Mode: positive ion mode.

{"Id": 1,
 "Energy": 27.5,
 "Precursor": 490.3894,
 "peaks": [[55.0551, 138, "C4H7+"], [57.0708, 199, "C4H9+"], [67.0551, 198, "C5H7+"], [81.0706, 267, "C6H9+"], [83.0498, 282, "C5H7O+"], [93.0705, 229, "C7H9+"], [95.0861, 396, "C7H11+"], [105.0704, 185, "C8H9+"], [107.0860, 319, "C8H11+"], [109.1017, 195, "C8H13+"], [119.0860, 320, "C9H11+"], [121.1014, 268, "C9H13+"], [133.1014, 198, "C10H13+"], [135.1166, 207, "C10H15+"], [147.1171, 144, "C11H15+"], [151.1119, 237, "C10H15O+"], [167.0340, 416, "C8H7O4+"], [189.1636, 291, "C14H21+"], [195.1022, 131, "C11H15O3+"], [205.1587, 241, "C14H21O+"], [223.0965, 753, "C12H15O4+"], [249.1488, 202, "C15H21O3+"], [409.3477, 131, "C29H45O+ (loss of CH7NO3)"], [437.3438, 141], [445.2590, 230], [455.3546, 146], [473.2540, 999], [473.3570, 182]]}
Interpretation: The ion is C30H52NO4+. Class: Prenol lipids. Estimated probability 1.00.

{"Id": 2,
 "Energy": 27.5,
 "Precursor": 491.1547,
 "peaks": [[286.0833, 201, "C16H14O5+•"], [314.0782, 385, "C17H14O6+•"], [315.0815, 27], [329.1016, 999, "C18H17O6+ (loss of C6H10O5)"], [330.1049, 69]]}
Interpretation: Ion C24H27O11+, likely [M+H]+ of C24H26O11; structure open. Class: Flavonoids. Estimated probability 0.81.

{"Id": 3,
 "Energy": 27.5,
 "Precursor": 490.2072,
 "peaks": [[69.0342, 71, "C4H5O+"], [81.0706, 101, "C6H9+"], [85.0291, 160, "C4H5O2+"], [91.0548, 237, "C7H7+"], [103.0546, 183, "C8H7+"], [105.0702, 99, "C8H9+"], [115.0547, 117, "C9H7+"], [119.0495, 103, "C8H7O+"], [119.0855, 78, "C9H11+"], [123.0445, 100, "C7H7O2+"], [131.0492, 136, "C9H7O+"], [131.0854, 97, "C10H11+"], [137.0597, 419, "C8H9O2+"], [141.0698, 133, "C11H9+"], [147.0440, 214, "C9H7O2+"], [151.0755, 172, "C9H11O2+"], [159.0809, 101, "C11H11O+"], [161.0599, 128, "C10H9O2+"], [163.0755, 121, "C10H11O2+"], [165.0911, 316, "C10H13O2+"], [169.0647, 94, "C12H9O+"], [187.0756, 303, "C12H11O2+"], [233.0967, 98, "C17H13O+"], [261.0901, 74], [311.1274, 999, "C19H19O4+ (loss of C6H13NO5)"], [312.0948, 91], [329.1015, 88, "C18H17O6+ (loss of C7H15NO3)"], [337.1180, 124]]}
Interpretation: Best ion formula, uncertain: C25H32NO9+. Estimated probability 0.73.

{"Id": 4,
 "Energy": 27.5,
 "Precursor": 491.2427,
 "peaks": [[79.0548, 112, "C6H7+"], [81.0704, 100, "C6H9+"], [91.0547, 333, "C7H7+"], [103.0546, 118, "C8H7+"], [105.0702, 251, "C8H9+"], [119.0493, 165, "C8H7O+"], [133.0647, 201, "C9H9O+"], [137.0597, 999, "C8H9O2+"], [143.0861, 92, "C11H11+"], [145.1013, 99, "C11H13+"], [151.0753, 682, "C9H11O2+"], [163.0753, 96, "C10H11O2+"], [165.0911, 575, "C10H13O2+"], [173.0959, 102, "C12H13O+"], [175.0753, 179, "C11H11O2+"], [183.1168, 103, "C14H15+"], [196.0885, 94], [203.1066, 261, "C13H15O2+"], [205.1225, 264, "C13H17O2+"], [211.1117, 412, "C15H15O+"], [243.1379, 424, "C16H19O2+"], [283.0962, 101, "C17H15O4+"], [297.1118, 208, "C18H17O4+ (loss of C12H18O2)"], [299.1276, 360, "C18H19O4+ (loss of C12H16O2)"], [307.1331, 174, "C20H19O3+ (loss of C10H16O3)"], [339.1587, 155, "C21H23O4+ (loss of C9H12O2)"], [353.1744, 334, "C22H25O4+ (loss of C8H10O2)"], [367.1901, 904, "C23H27O4+ (loss of C7H8O2)"]]}
Interpretation: Ion C30H35O6+, likely [M+H]+ of C30H34O6; structure open. Estimated probability 0.79.

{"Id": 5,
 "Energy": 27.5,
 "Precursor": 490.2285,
 "peaks": [[55.0551, 24], [57.0344, 116, "C3H5O+"], [69.0342, 29], [71.0499, 736, "C4H7O+"], [73.0291, 26], [75.0449, 40, "C3H7O2+"], [81.0341, 20], [83.0498, 68, "C5H7O+"], [85.0291, 999, "C4H5O2+"], [87.0446, 21], [97.0292, 39], [105.0703, 43, "C8H9+"], [107.0496, 35], [111.0444, 33], [127.0391, 34], [129.0548, 404, "C6H9O3+"], [133.0650, 47, "C9H9O+"], [137.0599, 247, "C8H9O2+"], [145.0497, 28], [147.0653, 163, "C6H11O4+"], [164.0920, 54, "C6H14NO4+"], [165.0909, 124, "C10H13O2+"], [181.0499, 68, "C9H9O4+"], [189.0910, 41, "C12H13O2+"], [271.0240, 21], [299.0185, 26], [314.0052, 33], [329.0290, 150]]}
Interpretation: Tentatively Eugenol rutinoside, C=CCc1ccc(OC2OC(COC3OC(C)C(O)C(O)C3O)C(O)C(O)C2O)c(OC)c1 or a related isomer (C22H32O11, [M+NH4]+). Estimated probability 0.52.
Structure candidates for C22H32O11 [M+NH4]+, most likely first: 35% Eugenol rutinoside, C=CCc1ccc(OC2OC(COC3OC(C)C(O)C(O)C3O)C(O)C(O)C2O)c(OC)c1; 65% something else

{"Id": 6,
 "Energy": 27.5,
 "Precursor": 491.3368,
 "peaks": [[55.0551, 23], [67.0550, 66, "C5H7+"], [79.0549, 34], [81.0706, 82, "C6H9+"], [91.0547, 34], [93.0704, 38], [95.0861, 55, "C7H11+"], [105.0703, 35], [107.0494, 24], [107.0860, 37], [109.1016, 87, "C8H13+"], [119.0858, 52, "C9H11+"], [121.1014, 23], [122.0728, 24], [123.1171, 67, "C9H15+"], [133.1013, 22], [137.0598, 24], [137.0961, 141, "C9H13O+"], [163.1485, 20], [165.0911, 999, "C10H13O2+"], [166.0948, 30], [181.1592, 24], [314.0780, 38], [329.1015, 68]]}
Interpretation: Ion C29H47O6+, likely [M+H]+ of C29H46O6; structure open. Class: Prenol lipids. Estimated probability 0.79.
Structure candidates for C29H46O6 [M+H]+, most likely first: 9% Cc1c(C)c2c(c(C)c1O)CCC(C)(CCCC(C)CCCC(C)CCCC(C(=O)O)C(=O)O)O2 (in silico); 4% Cc1c(C)c2c(c(C)c1O)CCC(C)(CCCC(C)CCCC(CCCC(C)C(=O)O)C(=O)O)O2 (in silico); 3% Cc1c(C)c2c(c(C)c1O)CCC(C)(CCCC(CCCC(C)CCCC(C)C(=O)O)C(=O)O)O2 (in silico); 84% something else

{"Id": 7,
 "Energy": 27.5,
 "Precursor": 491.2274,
 "peaks": [[53.0395, 107, "C4H5+"], [67.0551, 107, "C5H7+"], [69.0342, 122, "C4H5O+"], [79.0549, 327, "C6H7+"], [81.0342, 130, "C5H5O+"], [81.0706, 165, "C6H9+"], [85.0290, 142, "C4H5O2+"], [91.0548, 314, "C7H7+"], [93.0705, 784, "C7H9+"], [95.0860, 141, "C7H11+"], [103.0546, 132, "C8H7+"], [105.0703, 238, "C8H9+"], [107.0496, 100, "C7H7O+"], [107.0860, 255, "C8H11+"], [119.0856, 205, "C9H11+"], [121.1015, 999, "C9H13+"], [127.0393, 135, "C6H7O3+"], [137.0597, 261, "C8H9O2+"], [147.0439, 113, "C9H7O2+"], [149.0964, 172, "C10H13O+"], [151.0391, 167, "C8H7O3+"], [151.0753, 205, "C9H11O2+"], [165.0914, 217, "C10H13O2+"], [167.0702, 134, "C9H11O3+"], [167.1070, 119, "C10H15O2+"], [177.0910, 120, "C11H13O2+"], [193.0858, 230, "C11H13O3+"], [205.0855, 162, "C12H13O3+"]]}
Interpretation: Best ion formula, uncertain: C26H35O9+. Estimated probability 0.81.

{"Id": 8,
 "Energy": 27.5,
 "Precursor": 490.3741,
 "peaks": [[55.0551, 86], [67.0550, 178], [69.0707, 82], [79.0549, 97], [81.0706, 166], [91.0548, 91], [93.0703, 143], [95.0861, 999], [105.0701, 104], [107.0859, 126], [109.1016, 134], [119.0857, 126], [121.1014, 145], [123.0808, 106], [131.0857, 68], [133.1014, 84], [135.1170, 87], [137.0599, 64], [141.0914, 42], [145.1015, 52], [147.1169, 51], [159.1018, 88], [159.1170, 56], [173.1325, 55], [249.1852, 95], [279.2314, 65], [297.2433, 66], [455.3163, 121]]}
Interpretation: Formula candidates: C26H52NO7+ (72% of fragment height). Assuming C26H52NO7+: fragment formulas: 297.2433 C18H33O3+, 249.1852 C16H25O2+, 173.1325 C13H17+, 159.1170 C12H15+, 159.1018 C8H15O3+, 147.1169 C11H15+, 145.1015 C11H13+, 141.0914 C8H13O2+, 137.0599 C8H9O2+, 135.1170 C10H15+, 133.1014 C10H13+, 131.0857 C10H11+, 123.0808 C8H11O+, 121.1014 C9H13+, 119.0857 C9H11+, 109.1016 C8H13+, 107.0859 C8H11+, 105.0701 C8H9+, 95.0861 C7H11+, 93.0703 C7H9+, 91.0548 C7H7+, 81.0706 C6H9+, 79.0549 C6H7+, 69.0707 C5H9+, 67.0550 C5H7+, 55.0551 C4H7+.

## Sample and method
Study organism: Callistemon rigidus
Mass spectrometer: Q Exactive
Study: Reference metabolome of Callistemon rigidus, several tissues, redundant spectra removed
